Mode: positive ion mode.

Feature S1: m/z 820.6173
146.9816 5
184.0732 100 C5H15NO4P+
185.0768 12
186.0776 8
361.2734 15 C23H37O3+
387.2887 7 C25H39O3+
460.3552 5 C25H51NO4P+
615.5689 3
637.5515 3
761.5447 17 C45H78O7P+ loss of C3H9N
Interpretation: C48H87NO7P+; most likely C48H86NO7P as [M+H]+. No structure assigned. Estimated probability 0.84. Observed at 62.5 min.

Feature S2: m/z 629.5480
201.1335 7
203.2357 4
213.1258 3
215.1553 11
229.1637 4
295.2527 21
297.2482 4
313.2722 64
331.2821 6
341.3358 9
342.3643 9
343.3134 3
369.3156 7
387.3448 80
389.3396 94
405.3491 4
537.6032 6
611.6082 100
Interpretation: The ion is C41H73O4+. A better scan would help confirm this. Observed at 61.8 min.

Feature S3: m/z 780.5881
361.2946 23
389.3985 5
392.3129 11
420.3588 100 C23H51NO3P+
639.6479 5
736.5967 4
737.5960 2
762.6215 12
Interpretation: Ion formula probably C45H83NO7P+. Likely class: Glycerophospholipids. Estimated probability 0.71. Observed at 61.5 min.

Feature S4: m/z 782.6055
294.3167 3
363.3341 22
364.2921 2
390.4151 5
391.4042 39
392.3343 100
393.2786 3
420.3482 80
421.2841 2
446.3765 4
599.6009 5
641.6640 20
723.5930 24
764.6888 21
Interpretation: Ion formula probably C45H85NO7P+. A better scan would help confirm this. Observed at 62.1 min.

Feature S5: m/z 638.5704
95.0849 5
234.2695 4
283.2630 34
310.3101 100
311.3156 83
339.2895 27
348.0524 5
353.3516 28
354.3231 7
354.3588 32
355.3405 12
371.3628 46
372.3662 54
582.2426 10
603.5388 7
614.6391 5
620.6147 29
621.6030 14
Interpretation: Ion formula probably C39H76NO5+. Observed at 61.4 min.

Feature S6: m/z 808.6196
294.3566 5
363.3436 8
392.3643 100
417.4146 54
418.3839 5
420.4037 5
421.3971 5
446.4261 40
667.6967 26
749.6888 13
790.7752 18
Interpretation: The ion is C47H87NO7P+. A better scan would help confirm this. Observed at 62.4 min.

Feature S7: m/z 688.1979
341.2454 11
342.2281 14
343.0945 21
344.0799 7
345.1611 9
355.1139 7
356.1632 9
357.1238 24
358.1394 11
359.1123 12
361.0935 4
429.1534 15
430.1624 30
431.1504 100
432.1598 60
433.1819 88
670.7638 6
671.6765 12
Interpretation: Ranked ion formulas (unconfirmed): C34H35NNaO13+, score 0.17. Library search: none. Observed at 61.2 min.

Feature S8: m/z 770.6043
95.0851 3
97.1008 2
109.1009 3
121.1010 2
124.9997 4
135.1168 2
146.9817 25 C2H5NaO4P+
184.0731 100
325.2735 5 C20H37O3+
339.2890 17 C21H39O3+
367.3203 5 C23H43O3+
381.3358 8 C24H45O3+
393.3361 6 C25H45O3+
407.3515 8 C26H47O3+
432.3234 3
565.5549 18 C37H73O3+
587.5374 5
711.5286 21 C39H77NaO7P+ loss of C3H9N
Interpretation: Ion formula probably C42H86NNaO7P+. Estimated probability 0.81. Observed at 62.1 min.

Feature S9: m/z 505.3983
95.0852 59 C7H11+
97.1009 59 C7H13+
109.1006 70 C8H13+
111.1173 54 C8H15+
123.1166 100 C9H15+
135.1161 32 C10H15+
137.1319 53 C10H17+
156.1412 25
191.1323 26
282.8830 30
312.1903 23
333.6833 29
387.4134 24
420.4974 26
445.2703 49
446.2757 37
455.4594 75
490.5985 25
Interpretation: Ion formula probably C30H53N2O4+. Estimated probability 0.74. Observed at 62.5 min.

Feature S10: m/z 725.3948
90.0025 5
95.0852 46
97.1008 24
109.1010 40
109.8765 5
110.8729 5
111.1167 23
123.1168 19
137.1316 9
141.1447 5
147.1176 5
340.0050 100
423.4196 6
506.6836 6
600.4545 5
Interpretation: Fragments with one fitting formula: 123.1168 C9H15+, 111.1167 C8H15+, 109.1010 C8H13+, 97.1008 C7H13+, 95.0852 C7H11+. No confident formula. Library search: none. Observed at 62.3 min.

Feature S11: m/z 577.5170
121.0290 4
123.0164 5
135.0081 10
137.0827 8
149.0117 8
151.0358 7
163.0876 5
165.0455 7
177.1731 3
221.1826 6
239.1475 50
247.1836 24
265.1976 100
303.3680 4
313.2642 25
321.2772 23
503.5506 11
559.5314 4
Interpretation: The ion is C37H69O4+. A better scan would help confirm this. Observed at 61.1 min.

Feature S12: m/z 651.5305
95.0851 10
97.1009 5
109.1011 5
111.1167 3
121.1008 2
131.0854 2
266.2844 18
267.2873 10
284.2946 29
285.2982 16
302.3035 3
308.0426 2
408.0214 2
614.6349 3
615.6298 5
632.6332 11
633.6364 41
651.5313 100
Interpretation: Ion formula probably C41H72NaO4+. This ion alone may not settle the call. Some main peaks are unassigned, so the spectrum may be mixed. Observed at 61.9 min.

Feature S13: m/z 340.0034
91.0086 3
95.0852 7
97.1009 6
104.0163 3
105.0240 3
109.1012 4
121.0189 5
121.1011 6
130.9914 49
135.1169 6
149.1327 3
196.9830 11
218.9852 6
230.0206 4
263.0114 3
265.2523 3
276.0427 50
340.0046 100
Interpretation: Fragments with one fitting formula: 135.1169 C10H15+, 121.1011 C9H13+, 109.1012 C8H13+, 97.1009 C7H13+, 95.0852 C7H11+. No confident formula. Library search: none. Observed at 62.2 min.

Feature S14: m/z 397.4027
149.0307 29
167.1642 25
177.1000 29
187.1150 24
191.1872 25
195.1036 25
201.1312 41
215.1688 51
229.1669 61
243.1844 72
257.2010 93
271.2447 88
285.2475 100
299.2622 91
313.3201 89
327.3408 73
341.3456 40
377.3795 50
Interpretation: Ion formula probably C26H53O2+. Some main peaks are unassigned, so the spectrum may be mixed. Observed at 61.2 min.

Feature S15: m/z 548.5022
107.0489 100 C7H7O+
121.0646 5 C8H9O+
149.0596 47 C9H9O2+
163.1117 16 C11H15O+
205.1224 3
219.1745 4 C15H23O+
Interpretation: [M+NH4]+ of C35H62O3; probably Irganox 1076, CCCCCCCCCCCCCCCCCCOC(=O)CCc1cc(C(C)(C)C)c(O)c(C(C)(C)C)c1 or a near isomer. Estimated probability 0.81. Observed at 62.2 min.
Structure candidates for C35H62O3 [M+NH4]+, most likely first: 81% Irganox 1076, CCCCCCCCCCCCCCCCCCOC(=O)CCc1cc(C(C)(C)C)c(O)c(C(C)(C)C)c1; 19% none of these

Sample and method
Organism or sample type: Homo sapiens
Instrument: LTQ Orbitrap Velos
Study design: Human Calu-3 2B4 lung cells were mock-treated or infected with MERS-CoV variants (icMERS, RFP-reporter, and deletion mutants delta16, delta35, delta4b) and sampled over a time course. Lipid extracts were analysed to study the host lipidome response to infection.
This injection: time: 3 hours; material: Calu-3 2B4 cells; treatment: MERS-CoV delta35 mutant infection; method: lipidomics, positive mode
Dataset: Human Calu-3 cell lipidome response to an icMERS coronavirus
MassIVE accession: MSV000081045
